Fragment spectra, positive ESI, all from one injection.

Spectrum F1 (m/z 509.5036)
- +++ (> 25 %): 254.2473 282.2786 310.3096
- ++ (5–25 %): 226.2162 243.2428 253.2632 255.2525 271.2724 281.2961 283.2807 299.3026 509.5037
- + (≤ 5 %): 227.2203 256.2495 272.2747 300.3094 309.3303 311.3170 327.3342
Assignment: Tentatively N-[2-(tetradecanoylamino)ethyl]hexadecanamide, CCCCCCCCCCCCCCCC(=O)NCCNC(=O)CCCCCCCCCCCCC or a related isomer (C32H64N2O2, [M+H]+). (p = 0.50). tR 11.2 min.
Possible structures for C32H64N2O2 [M+H]+ (probability): N-[2-(tetradecanoylamino)ethyl]hexadecanamide, CCCCCCCCCCCCCCCC(=O)NCCNC(=O)CCCCCCCCCCCCC 0.50 | none of these 0.50
Peaks: m/z 226.2162 C14H28NO+ | m/z 243.2428 C14H31N2O+ | m/z 253.2632 C16H33N2+ | m/z 254.2473 C16H32NO+ | m/z 271.2724 C16H35N2O+ | m/z 281.2961 C18H37N2+ | m/z 282.2786 C18H36NO+ | m/z 299.3026 C18H39N2O+ | m/z 310.3096 C20H40NO+ | m/z 509.5037 precursor

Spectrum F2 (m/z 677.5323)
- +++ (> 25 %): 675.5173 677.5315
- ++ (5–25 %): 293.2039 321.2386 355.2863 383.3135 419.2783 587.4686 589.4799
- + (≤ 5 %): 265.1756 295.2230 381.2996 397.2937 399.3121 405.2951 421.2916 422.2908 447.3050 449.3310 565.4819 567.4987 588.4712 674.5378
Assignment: Ion formula probably C39H74NaO7+. tR 11.7 min.

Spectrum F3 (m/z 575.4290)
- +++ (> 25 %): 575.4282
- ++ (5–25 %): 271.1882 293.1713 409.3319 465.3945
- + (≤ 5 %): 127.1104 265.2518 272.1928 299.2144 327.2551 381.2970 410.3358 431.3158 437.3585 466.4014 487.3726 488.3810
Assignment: Ion formula probably C33H60NaO6+. tR 11.3 min.
Peaks: m/z 127.1104 C8H15O+ | m/z 265.2518 C18H33O+ | m/z 299.2144 C15H32NaO4+ | m/z 409.3319 C25H45O4+ | m/z 465.3945 C29H53O4+ | m/z 575.4282 precursor

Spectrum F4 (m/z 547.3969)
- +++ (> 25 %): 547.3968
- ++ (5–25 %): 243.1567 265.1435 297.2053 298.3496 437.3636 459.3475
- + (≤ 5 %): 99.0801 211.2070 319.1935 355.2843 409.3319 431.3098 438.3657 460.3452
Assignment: Ion formula probably C31H56NaO6+. tR 10.9 min.
Peaks: m/z 99.0801 C6H11O+ | m/z 265.1435 C15H21O4+ | m/z 297.2053 C17H29O4+ | m/z 355.2843 C21H39O4+ | m/z 409.3319 C25H45O4+ | m/z 431.3098 C25H44NaO4+ | m/z 437.3636 C27H49O4+ | m/z 459.3475 C29H47O4+ | m/z 547.3968 precursor

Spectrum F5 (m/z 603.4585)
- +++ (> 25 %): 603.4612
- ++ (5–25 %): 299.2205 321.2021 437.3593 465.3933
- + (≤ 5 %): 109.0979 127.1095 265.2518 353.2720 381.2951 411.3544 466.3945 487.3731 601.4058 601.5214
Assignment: Ion formula probably C35H64NaO6+. tR 11.8 min.
Peaks: m/z 127.1095 C8H15O+ | m/z 265.2518 C18H33O+ | m/z 299.2205 C17H31O4+ | m/z 411.3544 C27H48NaO+ | m/z 465.3933 C29H53O4+ | m/z 487.3731 C29H52NaO4+ | m/z 603.4612 precursor

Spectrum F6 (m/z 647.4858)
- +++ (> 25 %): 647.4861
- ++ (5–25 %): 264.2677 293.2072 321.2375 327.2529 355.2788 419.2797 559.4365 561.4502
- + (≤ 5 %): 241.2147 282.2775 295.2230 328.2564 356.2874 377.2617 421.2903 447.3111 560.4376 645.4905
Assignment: Ion formula probably C37H68NaO7+. (p = 0.76). tR 11.1 min.
Peaks: m/z 241.2147 C15H29O2+ | m/z 327.2529 C19H35O4+ | m/z 559.4365 C35H59O5+ | m/z 647.4861 precursor

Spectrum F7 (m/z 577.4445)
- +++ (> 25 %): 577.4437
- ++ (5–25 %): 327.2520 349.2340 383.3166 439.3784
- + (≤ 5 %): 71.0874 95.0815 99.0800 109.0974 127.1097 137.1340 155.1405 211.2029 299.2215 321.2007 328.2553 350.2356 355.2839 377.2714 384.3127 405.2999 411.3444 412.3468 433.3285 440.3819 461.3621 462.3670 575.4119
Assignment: Ion formula probably C33H62NaO6+. tR 11.7 min.
Peaks: m/z 99.0800 C6H11O+ | m/z 127.1097 C8H15O+ | m/z 155.1405 C10H19O+ | m/z 211.2029 C14H27O+ | m/z 299.2215 C17H31O4+ | m/z 321.2007 C17H30NaO4+ | m/z 327.2520 C19H35O4+ | m/z 349.2340 C19H34NaO4+ | m/z 355.2839 C21H39O4+ | m/z 383.3166 C23H43O4+ | m/z 433.3285 C25H46NaO4+ | m/z 439.3784 C27H51O4+ | m/z 577.4437 precursor

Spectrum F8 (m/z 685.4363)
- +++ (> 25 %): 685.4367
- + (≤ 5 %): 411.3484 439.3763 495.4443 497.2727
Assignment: Ion formula probably C42H63NaO4P+. This ion alone may not settle the call. tR 11.8 min.

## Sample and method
Source given for the study: food metagenome
Mass spectrometer: maXis
Extract: ethanol-water (19:1)
Method: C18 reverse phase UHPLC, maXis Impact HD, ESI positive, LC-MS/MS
Material: Parmiggiano Reggiano DOP 30 months
Project: GFOP - Food - Italy - Italy plate1
Tags: food, Italy
MassIVE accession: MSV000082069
